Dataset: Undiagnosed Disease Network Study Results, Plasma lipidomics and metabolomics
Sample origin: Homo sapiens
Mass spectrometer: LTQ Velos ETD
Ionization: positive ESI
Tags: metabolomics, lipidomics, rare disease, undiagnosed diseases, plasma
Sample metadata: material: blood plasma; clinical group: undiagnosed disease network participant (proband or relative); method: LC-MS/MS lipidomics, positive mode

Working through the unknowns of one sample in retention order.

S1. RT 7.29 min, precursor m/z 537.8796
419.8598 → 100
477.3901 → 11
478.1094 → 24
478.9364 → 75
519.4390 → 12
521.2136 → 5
Reads as inorganic or metal-containing ion. Confidence 0.80.

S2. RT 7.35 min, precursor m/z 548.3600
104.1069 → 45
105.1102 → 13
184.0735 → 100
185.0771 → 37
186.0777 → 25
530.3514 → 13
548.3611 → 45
Precursor loses H2O to 530.3514. By mass alone: 104.1069 C5H14NO+.

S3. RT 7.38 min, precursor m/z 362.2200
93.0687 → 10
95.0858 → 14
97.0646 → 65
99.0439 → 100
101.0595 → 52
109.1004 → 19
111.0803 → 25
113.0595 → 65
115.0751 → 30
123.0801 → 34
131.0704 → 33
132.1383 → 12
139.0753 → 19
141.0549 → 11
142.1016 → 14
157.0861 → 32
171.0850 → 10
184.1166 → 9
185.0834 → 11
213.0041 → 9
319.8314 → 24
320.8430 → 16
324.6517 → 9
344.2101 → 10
By mass alone: 157.0861 C8H13O3+, 141.0549 C7H9O3+, 132.1383 C7H18NO+, 131.0704 C6H11O3+, 113.0595 C6H9O2+, 111.0803 C7H11O+, 99.0439 C5H7O2+, 97.0646 C6H9O+, 95.0858 C7H11+. Tentative formulas, best first: C17H33ClN3O3+, score 0.08.

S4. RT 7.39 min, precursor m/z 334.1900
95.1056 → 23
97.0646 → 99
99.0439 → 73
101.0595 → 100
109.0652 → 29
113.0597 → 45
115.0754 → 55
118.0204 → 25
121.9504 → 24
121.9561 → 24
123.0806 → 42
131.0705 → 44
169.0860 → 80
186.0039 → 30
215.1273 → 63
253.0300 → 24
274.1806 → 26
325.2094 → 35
By mass alone: 131.0705 C6H11O3+, 123.0806 C8H11O+, 115.0754 C6H11O2+, 113.0597 C6H9O2+, 109.0652 C7H9O+, 99.0439 C5H7O2+.

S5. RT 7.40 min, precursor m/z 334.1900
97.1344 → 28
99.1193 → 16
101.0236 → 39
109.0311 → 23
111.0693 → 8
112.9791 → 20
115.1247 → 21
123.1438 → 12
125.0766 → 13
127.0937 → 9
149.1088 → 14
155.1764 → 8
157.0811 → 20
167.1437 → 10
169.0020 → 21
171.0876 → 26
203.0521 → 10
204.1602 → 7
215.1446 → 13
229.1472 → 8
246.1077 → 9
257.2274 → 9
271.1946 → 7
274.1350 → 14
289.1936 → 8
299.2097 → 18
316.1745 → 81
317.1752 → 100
By mass alone: 171.0876 C6H11N4O2+, 167.1437 C11H19O+, 101.0236 C4H5O3+.

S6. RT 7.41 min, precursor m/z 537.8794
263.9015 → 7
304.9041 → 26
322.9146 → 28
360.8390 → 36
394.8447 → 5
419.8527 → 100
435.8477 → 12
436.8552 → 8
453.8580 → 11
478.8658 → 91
Reads as inorganic or metal-containing ion. Confidence 0.80.

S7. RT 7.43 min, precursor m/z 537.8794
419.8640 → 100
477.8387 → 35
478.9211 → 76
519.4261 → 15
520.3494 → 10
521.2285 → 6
Reads as inorganic or metal-containing ion. A better scan would help confirm this. Confidence 0.78.

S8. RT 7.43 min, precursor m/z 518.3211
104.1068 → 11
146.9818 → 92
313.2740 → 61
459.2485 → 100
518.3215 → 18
Tentatively the lipid LPC 16:0 (C24H50NO7P, [M+Na]+). Confidence 0.64.
Fragment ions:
  104.1068 C5H14NO+
  146.9818 C2H5NaO4P+
  313.2740 C19H37O3+
  459.2485 C21H41NaO7P+ (C3H9N lost)
  518.3215 precursor

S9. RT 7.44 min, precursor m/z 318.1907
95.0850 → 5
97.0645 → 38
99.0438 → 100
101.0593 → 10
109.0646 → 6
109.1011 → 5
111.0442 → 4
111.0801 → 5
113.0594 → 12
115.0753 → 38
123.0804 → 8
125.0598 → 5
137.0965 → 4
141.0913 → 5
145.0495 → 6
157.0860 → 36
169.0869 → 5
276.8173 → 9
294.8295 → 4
Ion C15H28NO6+, likely [M+NH4]+ of C15H24O6; structure open. Confidence 0.87.
Fragment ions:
  95.0850 C7H11+
  97.0645 C6H9O+
  99.0438 C5H7O2+
  101.0593 C5H9O2+
  109.0646 C7H9O+
  109.1011 C8H13+
  111.0442 C6H7O2+
  111.0801 C7H11O+
  113.0594 C6H9O2+
  115.0753 C6H11O2+
  123.0804 C8H11O+
  125.0598 C7H9O2+
  137.0965 C9H13O+
  141.0913 C8H13O2+
  145.0495 C6H9O4+
  157.0860 C8H13O3+
  169.0869 C9H13O3+
Ranked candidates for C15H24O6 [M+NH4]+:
  CC=COC1C(C2COC(C)(C)O2)OC2OC(C)(C)OC21 0.11
  other 0.89

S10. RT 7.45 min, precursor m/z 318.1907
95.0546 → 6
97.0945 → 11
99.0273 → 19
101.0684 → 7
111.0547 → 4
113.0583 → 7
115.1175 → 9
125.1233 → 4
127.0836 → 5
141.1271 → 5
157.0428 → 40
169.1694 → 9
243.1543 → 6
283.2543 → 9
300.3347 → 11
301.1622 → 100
Ion formula C15H28NO6+; adduct and structure open. A better scan would help confirm this.

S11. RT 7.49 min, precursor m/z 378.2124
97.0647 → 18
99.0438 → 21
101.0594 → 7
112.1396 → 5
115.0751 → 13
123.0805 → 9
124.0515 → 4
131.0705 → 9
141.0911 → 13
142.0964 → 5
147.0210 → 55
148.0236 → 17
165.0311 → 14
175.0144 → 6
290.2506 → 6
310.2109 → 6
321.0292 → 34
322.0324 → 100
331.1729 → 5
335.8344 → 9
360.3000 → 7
By mass alone: 141.0911 C8H13O2+, 131.0705 C6H11O3+, 123.0805 C8H11O+, 97.0647 C6H9O+.

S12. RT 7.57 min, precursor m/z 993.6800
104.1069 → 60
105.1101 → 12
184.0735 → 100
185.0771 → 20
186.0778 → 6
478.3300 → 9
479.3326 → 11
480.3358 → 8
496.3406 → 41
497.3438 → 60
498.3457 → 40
Tentative composition C48H101N2O14P2+. What was isolated is the M+2 isotope of that ion. Confidence 0.74.

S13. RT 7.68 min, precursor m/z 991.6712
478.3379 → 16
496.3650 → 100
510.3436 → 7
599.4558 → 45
Ion formula C48H101N2O14P2+; adduct and structure open. A better scan would help confirm this. Confidence 0.97.
Fragment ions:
  496.3650 C28H50NO6+
  599.4558 C31H69O6P2+

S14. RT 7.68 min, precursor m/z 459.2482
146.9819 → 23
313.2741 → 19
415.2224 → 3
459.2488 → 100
[M+Na]+ of C21H41O7P; a weak lead is C=COP(=O)(O)OCC(O)COC(=O)CCCCCCCCCCCCCCC or something close to it. Confidence 0.51.
Fragment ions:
  146.9819 C2H5NaO4P+
  313.2741 C19H37O3+
  415.2224 C19H37NaO6P+ (C2H4O lost)
  459.2488 precursor
Ranked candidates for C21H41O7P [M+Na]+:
  C=COP(=O)(O)OCC(O)COC(=O)CCCCCCCCCCCCCCC 0.25
  CCCCCCCCCCCCCCCC(=O)OCC(O)COP1(=O)OCCO1 (in silico) 0.10
  other 0.65

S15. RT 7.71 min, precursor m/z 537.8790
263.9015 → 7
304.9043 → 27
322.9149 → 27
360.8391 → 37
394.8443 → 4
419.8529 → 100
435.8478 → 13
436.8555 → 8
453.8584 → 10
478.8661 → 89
Reads as inorganic or metal-containing ion. Confidence 0.80.

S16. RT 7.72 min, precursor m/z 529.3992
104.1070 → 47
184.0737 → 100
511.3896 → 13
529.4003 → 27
Precursor loses H2O to 511.3896. By mass alone: 104.1070 C5H14NO+.

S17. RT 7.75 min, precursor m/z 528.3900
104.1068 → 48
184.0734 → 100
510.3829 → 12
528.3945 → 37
By mass alone: 104.1068 C5H14NO+. Tentative formulas, best first: C28H55N3O4P+, score 0.44; C33H51N3NaO+, score 0.12.

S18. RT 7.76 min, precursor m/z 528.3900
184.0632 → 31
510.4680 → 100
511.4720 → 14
Tentative composition C29H54NO7+. A better scan would help confirm this. Some main peaks are unassigned, so the spectrum may be mixed.

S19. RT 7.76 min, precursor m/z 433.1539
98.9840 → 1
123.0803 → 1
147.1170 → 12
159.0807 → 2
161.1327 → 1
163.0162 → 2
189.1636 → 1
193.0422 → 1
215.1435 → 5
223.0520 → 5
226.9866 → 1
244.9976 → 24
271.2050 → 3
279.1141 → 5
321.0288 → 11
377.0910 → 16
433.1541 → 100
Precursor loses C4H8 to 377.0910. Tentative formulas, best first: C20H25N4O5S+, score 0.58. Top candidate: [M+H]+ of C20H24N4O5S. Assuming C20H25N4O5S+: assigned ions: 377.0910 C16H17N4O5S+, 321.0288 C12H9N4O5S+, 244.9976 C6H5N4O5S+, 215.1435 C15H19O+, 193.0422 C9H9N2OS+, 189.1636 C14H21+, 161.1327 C12H17+, 159.0807 C11H11O+, 147.1170 C11H15+, 123.0803 C8H11O+.
